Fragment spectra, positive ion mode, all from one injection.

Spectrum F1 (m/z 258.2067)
- big peaks (over 25%): 226.1803 [C13H24NO2+ (loss of CH4O)],223.1695 [C14H23O2+ (loss of H2O + NH3)],163.1482 [C12H19+ (loss of C2H9NO3)]
- mid-size peaks (5 to 25%): 180.1745 [C12H22N+ (loss of C2H6O3)],180.1468,151.1118,81.0701 [C6H9+],208.1415,107.0856 [C8H11+],121.1012
Annotation: Likely formula C14H27NO3 ([M+H]+, ion C14H28NO3+). It comes off at 552 s.

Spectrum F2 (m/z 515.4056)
- big peaks (over 25%): 226.1805 [C13H24NO2+],258.2066 [C14H28NO3+]
- mid-size peaks (5 to 25%): 259.1906 [C14H27O4+],180.1749 [C12H22N+],163.1483 [C12H19+],173.1325 [C13H17+],181.1587 [C12H21O+]
- small peaks (up to 5%): 81.0701 [C6H9+],107.0855 [C8H11+],121.1013
Annotation: Tentative composition C28H55N2O6+. It comes off at 548 s.
Possible structures for C14H27NO3 [2M+H]+ (probability): COC(=O)CCCCCCCCCCCC(N)=O (in silico) 0.12; 14-amino-14-oxotetradecanoic acid, NC(=O)CCCCCCCCCCCCC(=O)O (in silico) 0.05; other 0.83

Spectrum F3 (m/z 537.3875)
- big peaks (over 25%): 280.1886 [C14H27NNaO3+]
- mid-size peaks (5 to 25%): 184.0734,99.0442 [C5H7O2+],95.0492 [C6H7O+],109.0649 [C7H9O+],107.0858 [C8H11+]
- small peaks (up to 5%): 93.0701 [C7H9+],135.0806,104.1072 [C5H14NO+],105.0698 [C8H9+]
Annotation: Tentative composition C28H54N2NaO6+. This ion alone may not settle the call. It comes off at 549 s.

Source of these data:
Source given for the study: environmental samples
Instrument: Q Exactive
Preparation in this study: DOM solid-phase extracted on PPL cartridges, eluted with methanol; LC-MS on Q Exactive.
This injection: extract: PPL solid-phase extraction, methanol; setting: water depth 2 m; material: seawater dissolved organic matter (PPL extract)
Dataset: DOM - Patagonia Fjord
Keywords: DOM, non-targted metabolomics, Sea water, Patagonia
